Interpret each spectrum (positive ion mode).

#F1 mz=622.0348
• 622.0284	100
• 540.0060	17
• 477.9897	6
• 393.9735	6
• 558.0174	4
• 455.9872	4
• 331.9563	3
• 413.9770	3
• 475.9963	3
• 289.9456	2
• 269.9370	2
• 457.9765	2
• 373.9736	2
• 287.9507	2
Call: Likely inorganic or metal-containing ion. This scan alone may not settle the call. Estimated probability 0.76. RT = 536 s

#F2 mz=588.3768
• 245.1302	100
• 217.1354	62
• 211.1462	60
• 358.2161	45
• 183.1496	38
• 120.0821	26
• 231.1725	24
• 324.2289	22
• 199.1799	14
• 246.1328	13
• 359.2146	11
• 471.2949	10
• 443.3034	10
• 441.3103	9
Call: Tentatively CCC(C)C(NC(=O)C1CCCN1C(=O)C(N)Cc1ccccc1)C(=O)NC(CC(C)C)C(=O)NC(C(=O)O)C(C)C or a related isomer (C31H49N5O6, [M+H]+). Class: Polypeptides. Estimated probability 0.52. RT = 237 s.
Assigned peaks: 120.0821 = C8H10N+ | 183.1496 = C10H19N2O+ | 211.1462 = C11H19N2O2+ | 217.1354 = C13H17N2O+ | 231.1725 = C11H23N2O3+ | 245.1302 = C14H17N2O2+ | 358.2161 = C20H28N3O3+ | 471.2949 = C26H39N4O4+ (C5H11NO2 lost)
Chance of each structure for C31H49N5O6 [M+H]+: CCC(C)C(NC(=O)C(NC(=O)C1CCCN1C(=O)C(N)Cc1ccccc1)C(C)CC)C(=O)NC(C(=O)O)C(C)C 0.15 | CCC(C)C(NC(=O)C1CCCN1C(=O)C(N)Cc1ccccc1)C(=O)NC(CC(C)C)C(=O)NC(C(=O)O)C(C)C 0.04 | other 0.81

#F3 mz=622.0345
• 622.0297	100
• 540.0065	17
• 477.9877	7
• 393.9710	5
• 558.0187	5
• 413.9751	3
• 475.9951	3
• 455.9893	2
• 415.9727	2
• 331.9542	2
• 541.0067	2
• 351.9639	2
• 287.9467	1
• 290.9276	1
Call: Likely inorganic or metal-containing ion. This scan alone may not settle the call. Estimated probability 0.72. RT = 799 s

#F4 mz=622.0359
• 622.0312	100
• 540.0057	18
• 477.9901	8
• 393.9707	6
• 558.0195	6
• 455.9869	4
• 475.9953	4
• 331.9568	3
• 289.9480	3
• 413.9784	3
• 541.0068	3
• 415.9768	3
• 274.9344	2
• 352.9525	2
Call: Likely inorganic or metal-containing ion. This scan alone may not settle the call. Estimated probability 0.75. RT = 378 s

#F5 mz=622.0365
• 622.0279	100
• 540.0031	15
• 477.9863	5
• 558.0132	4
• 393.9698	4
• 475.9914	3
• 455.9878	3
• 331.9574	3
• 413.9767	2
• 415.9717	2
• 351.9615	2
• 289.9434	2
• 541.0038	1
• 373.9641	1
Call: Likely inorganic or metal-containing ion. This scan alone may not settle the call. Estimated probability 0.61. RT = 835 s

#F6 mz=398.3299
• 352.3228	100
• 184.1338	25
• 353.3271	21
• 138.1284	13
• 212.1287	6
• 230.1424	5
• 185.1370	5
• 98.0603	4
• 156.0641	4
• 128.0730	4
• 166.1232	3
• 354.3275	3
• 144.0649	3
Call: Best ion formula, uncertain: C23H44NO4+. Estimated probability 0.75. RT = 435 s.
Assigned peaks: 98.0603 = C5H8NO+ | 138.1284 = C9H16N+ | 184.1338 = C10H18NO2+ | 212.1287 = C11H18NO3+ (C12H26O lost) | 230.1424 = C11H20NO4+ (C12H24 lost) | 352.3228 = C22H42NO2+ (CH2O2 lost)

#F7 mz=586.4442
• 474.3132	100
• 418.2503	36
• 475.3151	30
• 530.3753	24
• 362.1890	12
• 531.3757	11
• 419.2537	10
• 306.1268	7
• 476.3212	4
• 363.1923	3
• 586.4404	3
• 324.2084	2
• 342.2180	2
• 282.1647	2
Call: C36H61NO3P+; most likely C36H60NO3P as [M+H]+. No structure assigned. Class: Benzene and substituted derivatives. Estimated probability 0.83. RT = 708 s.
Assigned peaks: 362.1890 = C20H29NO3P+ | 418.2503 = C24H37NO3P+ (C12H24 lost) | 474.3132 = C28H45NO3P+ (C8H16 lost) | 530.3753 = C32H53NO3P+ (C4H8 lost) | 586.4404 = precursor
Chance of each structure for C36H60NO3P [M+H]+: CCCCN(CCCC)P(=O)(Oc1ccc(C(C)(C)C)cc1C(C)(C)C)Oc1ccc(C(C)(C)C)cc1C(C)(C)C (in silico) 0.11 | CC(C)(C)c1cc(C(C)(C)C)c(OP(N)(=O)Oc2c(C(C)(C)C)cc(C(C)(C)C)cc2C(C)(C)C)c(C(C)(C)C)c1 (in silico) 0.03 | other 0.86

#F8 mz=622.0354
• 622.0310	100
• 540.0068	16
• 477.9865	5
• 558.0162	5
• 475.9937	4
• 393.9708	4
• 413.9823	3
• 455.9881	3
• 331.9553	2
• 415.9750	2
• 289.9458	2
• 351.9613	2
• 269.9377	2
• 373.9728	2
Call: Likely inorganic or metal-containing ion. This scan alone may not settle the call. Estimated probability 0.74. RT = 453 s

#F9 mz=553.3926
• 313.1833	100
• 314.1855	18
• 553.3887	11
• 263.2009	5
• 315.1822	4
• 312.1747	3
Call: C30H58NaO5S+; most likely C30H58O5S as [M+Na]+. No structure assigned. Estimated probability 0.71. RT = 684 s.
Chance of each structure for C30H58O5S [M+Na]+: Didodecyl 3,3'-sulphinylbispropionate, CCCCCCCCCCCCOC(=O)CC[S+]([O-])CCC(=O)OCCCCCCCCCCCC 0.37 | other 0.63

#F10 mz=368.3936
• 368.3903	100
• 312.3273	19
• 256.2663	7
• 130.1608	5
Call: Best ion formula, uncertain: C24H50NO+. Estimated probability 0.76. RT = 690 s.
Assigned peaks: 130.1608 = C8H20N+ | 256.2663 = C16H34NO+ (C8H16 lost) | 312.3273 = C20H42NO+ (C4H8 lost) | 368.3903 = precursor

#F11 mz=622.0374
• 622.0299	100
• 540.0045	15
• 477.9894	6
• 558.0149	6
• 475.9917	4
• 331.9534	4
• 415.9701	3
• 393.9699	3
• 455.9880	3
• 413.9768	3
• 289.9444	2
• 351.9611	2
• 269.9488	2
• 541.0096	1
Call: Likely inorganic or metal-containing ion. This scan alone may not settle the call. Estimated probability 0.76. RT = 184 s

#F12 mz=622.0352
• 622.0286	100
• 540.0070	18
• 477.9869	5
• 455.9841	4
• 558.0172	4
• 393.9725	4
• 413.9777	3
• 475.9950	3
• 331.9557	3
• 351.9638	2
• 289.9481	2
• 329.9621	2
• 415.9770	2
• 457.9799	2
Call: Likely inorganic or metal-containing ion. This scan alone may not settle the call. Estimated probability 0.77. RT = 301 s

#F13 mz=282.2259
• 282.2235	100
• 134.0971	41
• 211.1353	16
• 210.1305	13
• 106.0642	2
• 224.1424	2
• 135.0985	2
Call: Best ion formula, uncertain: C17H32NS+. Estimated probability 0.58. RT = 558 s.
Assigned peaks: 106.0642 = C7H8N+ (C10H24S lost) | 134.0971 = C9H12N+ (C8H20S lost) | 210.1305 = C12H20NS+ (C5H12 lost) | 282.2235 = precursor

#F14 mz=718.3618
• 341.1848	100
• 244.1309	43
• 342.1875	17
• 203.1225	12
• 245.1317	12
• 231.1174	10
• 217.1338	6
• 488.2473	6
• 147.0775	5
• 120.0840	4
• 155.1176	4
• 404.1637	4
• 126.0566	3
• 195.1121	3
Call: Best ion formula, uncertain: C34H52N7O8S+. Estimated probability 0.58. RT = 198 s.
Assigned peaks: 120.0840 = C5H14NS+ | 147.0775 = C5H11N2O3+ | 203.1225 = C9H19N2OS+ | 217.1338 = C13H17N2O+

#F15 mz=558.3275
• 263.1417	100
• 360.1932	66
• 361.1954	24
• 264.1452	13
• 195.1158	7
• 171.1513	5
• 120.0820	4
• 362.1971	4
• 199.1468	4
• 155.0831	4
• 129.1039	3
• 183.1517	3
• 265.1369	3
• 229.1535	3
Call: Likely CC(C)C(N)C(=O)NC(C(=O)N1CCCC1C(=O)N1CCCC1C(=O)NC(Cc1ccccc1)C(=O)O)C(C)C or a close isomer (C29H43N5O6, [M+H]+). Estimated probability 0.77. RT = 199 s.
Assigned peaks: 120.0820 = C8H10N+ | 171.1513 = C9H19N2O+ | 199.1468 = C10H19N2O2+
Chance of each structure for C29H43N5O6 [M+H]+: CC(C)C(N)C(=O)NC(C(=O)N1CCCC1C(=O)N1CCCC1C(=O)NC(Cc1ccccc1)C(=O)O)C(C)C 0.77 | other 0.23

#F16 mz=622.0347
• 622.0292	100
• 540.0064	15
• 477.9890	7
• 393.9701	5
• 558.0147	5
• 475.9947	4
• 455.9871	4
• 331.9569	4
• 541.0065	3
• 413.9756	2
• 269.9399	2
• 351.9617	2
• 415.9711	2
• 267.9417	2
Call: Likely inorganic or metal-containing ion. This scan alone may not settle the call. Estimated probability 0.75. RT = 266 s

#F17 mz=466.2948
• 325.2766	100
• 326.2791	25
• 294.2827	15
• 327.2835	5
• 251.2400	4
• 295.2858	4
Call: Tentatively the lipid LPE 17:1 (C22H44NO7P, [M+H]+). Estimated probability 0.54. RT = 404 s.
Assigned peaks: 294.2827 = C19H36NO+ (C3H9O6P lost) | 325.2766 = C20H37O3+ (C2H8NO4P lost)

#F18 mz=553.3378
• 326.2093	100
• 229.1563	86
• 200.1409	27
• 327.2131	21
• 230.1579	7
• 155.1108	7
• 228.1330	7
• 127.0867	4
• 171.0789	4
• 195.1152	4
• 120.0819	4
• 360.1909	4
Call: Tentatively CCC(C)C(NC(=O)C(N)CC(N)=O)C(=O)N1CCCC1C(=O)N1CCCC1C(=O)NC(CC(C)C)C(=O)O or a related isomer (C26H44N6O7, [M+H]+). Class: Polypeptides. This scan alone may not settle the call. Estimated probability 0.51. RT = 188 s.
Assigned peaks: 127.0867 = C6H11N2O+ | 171.0789 = C7H11N2O3+ | 195.1152 = C10H15N2O2+ | 200.1409 = C9H18N3O2+ | 229.1563 = C11H21N2O3+ | 326.2093 = C16H28N3O4+
Chance of each structure for C26H44N6O7 [M+H]+: CCC(C)C(NC(=O)C(N)CC(N)=O)C(=O)N1CCCC1C(=O)N1CCCC1C(=O)NC(CC(C)C)C(=O)O 0.29 | CCC(C)C(NC(=O)C1CCCN1C(=O)C1CCCN1C(=O)C(NC(=O)C(N)CC(N)=O)C(C)CC)C(=O)O (in silico) 0.04 | other 0.67

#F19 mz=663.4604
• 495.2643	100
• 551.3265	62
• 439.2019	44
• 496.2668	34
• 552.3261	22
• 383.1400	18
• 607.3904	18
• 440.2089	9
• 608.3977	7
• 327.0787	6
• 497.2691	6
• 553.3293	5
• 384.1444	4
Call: [M+H]+ of C42H63O4P, probably Tris(2,4-di-tert-butylphenyl)phosphate, CC(C)(C)c1ccc(OP(=O)(Oc2ccc(C(C)(C)C)cc2C(C)(C)C)Oc2ccc(C(C)(C)C)cc2C(C)(C)C)c(C(C)(C)C)c1. Class: Organic phosphoric acids and derivatives. Estimated probability 0.84. RT = 741 s.
Assigned peaks: 383.1400 = C22H24O4P+ | 439.2019 = C26H32O4P+ | 495.2643 = C30H40O4P+ (C12H24 lost) | 551.3265 = C34H48O4P+ (C8H16 lost) | 607.3904 = C38H56O4P+ (C4H8 lost)
Chance of each structure for C42H63O4P [M+H]+: Tris(2,4-di-tert-butylphenyl)phosphate, CC(C)(C)c1ccc(OP(=O)(Oc2ccc(C(C)(C)C)cc2C(C)(C)C)Oc2ccc(C(C)(C)C)cc2C(C)(C)C)c(C(C)(C)C)c1 0.84 | other 0.16

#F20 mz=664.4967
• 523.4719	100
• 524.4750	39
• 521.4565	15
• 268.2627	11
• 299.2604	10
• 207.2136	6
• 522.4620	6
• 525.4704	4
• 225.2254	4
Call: Tentatively the lipid PE 30:0 (C35H70NO8P, [M+H]+). This scan alone may not settle the call. Estimated probability 0.69. RT = 518 s.
Assigned peaks: 207.2136 = C15H27+ | 268.2627 = C17H34NO+ | 299.2604 = C18H35O3+ | 523.4719 = C33H63O4+ (C2H8NO4P lost)

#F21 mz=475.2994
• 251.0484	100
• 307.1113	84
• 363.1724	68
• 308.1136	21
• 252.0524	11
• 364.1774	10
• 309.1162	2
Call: C28H44O4P+; most likely C28H43O4P as [M+H]+. No structure assigned. Class: Organic phosphoric acids and derivatives. Estimated probability 0.90. RT = 541 s.
Assigned peaks: 307.1113 = C16H20O4P+ (C12H24 lost) | 363.1724 = C20H28O4P+ (C8H16 lost)
Chance of each structure for C28H43O4P [M+H]+: bis(2,4-ditert-butylphenyl) hydrogen phosphate, CC(C)(C)c1ccc(OP(=O)(O)Oc2ccc(C(C)(C)C)cc2C(C)(C)C)c(C(C)(C)C)c1 0.30 | bis(2,6-ditert-butylphenyl) hydrogen phosphate, CC(C)(C)c1cccc(C(C)(C)C)c1OP(=O)(O)Oc1c(C(C)(C)C)cccc1C(C)(C)C 0.07 | CC(C)(C)CC(C)(C)c1ccc(OP(=O)(O)Oc2ccc(C(C)(C)CC(C)(C)C)cc2)cc1 0.04 | bis(3,5-ditert-butylphenyl) hydrogen phosphate, CC(C)(C)c1cc(OP(=O)(O)Oc2cc(C(C)(C)C)cc(C(C)(C)C)c2)cc(C(C)(C)C)c1 0.03 | other 0.56

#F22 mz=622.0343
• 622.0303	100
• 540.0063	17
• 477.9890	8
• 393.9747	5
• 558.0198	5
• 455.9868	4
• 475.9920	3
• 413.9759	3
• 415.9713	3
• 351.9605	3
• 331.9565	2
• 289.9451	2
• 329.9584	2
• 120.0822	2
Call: Likely inorganic or metal-containing ion. This scan alone may not settle the call. Estimated probability 0.73. RT = 225 s

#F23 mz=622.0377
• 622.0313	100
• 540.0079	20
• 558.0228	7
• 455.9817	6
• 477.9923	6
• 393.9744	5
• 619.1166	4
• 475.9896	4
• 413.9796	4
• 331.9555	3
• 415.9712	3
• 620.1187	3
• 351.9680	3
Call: Likely inorganic or metal-containing ion. This scan alone may not settle the call. Estimated probability 0.77. RT = 661 s

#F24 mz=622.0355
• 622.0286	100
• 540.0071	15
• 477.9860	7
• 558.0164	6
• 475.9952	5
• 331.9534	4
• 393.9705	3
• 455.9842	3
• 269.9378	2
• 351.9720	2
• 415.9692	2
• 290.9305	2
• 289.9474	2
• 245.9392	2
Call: Likely inorganic or metal-containing ion. This scan alone may not settle the call. Estimated probability 0.77. RT = 617 s

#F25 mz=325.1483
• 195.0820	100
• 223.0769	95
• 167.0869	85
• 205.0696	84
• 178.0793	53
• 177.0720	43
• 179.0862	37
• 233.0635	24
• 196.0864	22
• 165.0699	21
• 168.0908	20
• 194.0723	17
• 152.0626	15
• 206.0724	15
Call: C20H21O4+; most likely C20H20O4 as [M+H]+. No structure assigned. Estimated probability 0.86. RT = 423 s.
Assigned peaks: 165.0699 = C13H9+ (C7H12O4 lost) | 167.0869 = C13H11+ (C7H10O4 lost) | 177.0720 = C14H9+ (C6H12O4 lost) | 179.0862 = C14H11+ (C6H10O4 lost) | 195.0820 = C14H11O+ (C6H10O3 lost) | 223.0769 = C15H11O2+ (C5H10O2 lost)
Chance of each structure for C20H20O4 [M+H]+: diethyl (E)-2,3-diphenylbut-2-enedioate, CCOC(=O)C(=C(C(=O)OCC)c1ccccc1)c1ccccc1 0.34 | other 0.66

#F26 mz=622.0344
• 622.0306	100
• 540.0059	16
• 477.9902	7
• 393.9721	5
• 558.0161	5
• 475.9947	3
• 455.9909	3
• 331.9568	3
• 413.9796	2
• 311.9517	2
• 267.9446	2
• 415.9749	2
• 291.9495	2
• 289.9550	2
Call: Likely inorganic or metal-containing ion. This scan alone may not settle the call. Estimated probability 0.75. RT = 425 s

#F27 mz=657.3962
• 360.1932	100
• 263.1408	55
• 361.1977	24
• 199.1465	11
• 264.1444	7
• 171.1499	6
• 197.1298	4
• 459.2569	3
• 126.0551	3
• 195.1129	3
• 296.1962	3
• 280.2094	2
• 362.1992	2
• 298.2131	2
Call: Likely CC(C)C(N)C(=O)NC(C(=O)NC(C(=O)N1CCCC1C(=O)N1CCCC1C(=O)NC(Cc1ccccc1)C(=O)O)C(C)C)C(C)C or a close isomer (C34H52N6O7, [M+H]+). Class: Polypeptides. Estimated probability 0.72. RT = 216 s.
Assigned peaks: 171.1499 = C9H19N2O+ | 199.1465 = C10H19N2O2+ | 263.1408 = C14H19N2O3+
Chance of each structure for C34H52N6O7 [M+H]+: CC(C)C(N)C(=O)NC(C(=O)NC(C(=O)N1CCCC1C(=O)N1CCCC1C(=O)NC(Cc1ccccc1)C(=O)O)C(C)C)C(C)C 0.72 | other 0.28

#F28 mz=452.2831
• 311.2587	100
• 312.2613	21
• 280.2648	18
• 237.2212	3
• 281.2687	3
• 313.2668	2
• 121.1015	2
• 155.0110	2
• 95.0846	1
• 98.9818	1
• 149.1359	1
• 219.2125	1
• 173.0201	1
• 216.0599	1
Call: C21H43NO7P+; most likely C21H42NO7P as [M+H]+. No structure assigned. Class: Glycerophospholipids. Estimated probability 0.99. RT = 386 s.
Assigned peaks: 280.2648 = C18H34NO+ (C3H9O6P lost) | 311.2587 = C19H35O3+ (C2H8NO4P lost)

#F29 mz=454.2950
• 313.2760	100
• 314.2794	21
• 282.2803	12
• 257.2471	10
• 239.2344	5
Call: Probably LPE 16:0, C21H44NO7P, as [M+H]+. Estimated probability 0.83. RT = 410 s.
Assigned peaks: 257.2471 = C16H33O2+ (C5H12NO5P lost) | 282.2803 = C18H36NO+ (C3H9O6P lost) | 313.2760 = C19H37O3+ (C2H8NO4P lost)

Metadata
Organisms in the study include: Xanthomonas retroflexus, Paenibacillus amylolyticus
Acquired on: microTOF LC
Time: 24 h
Medium: 50% tryptic soy agar
Extract: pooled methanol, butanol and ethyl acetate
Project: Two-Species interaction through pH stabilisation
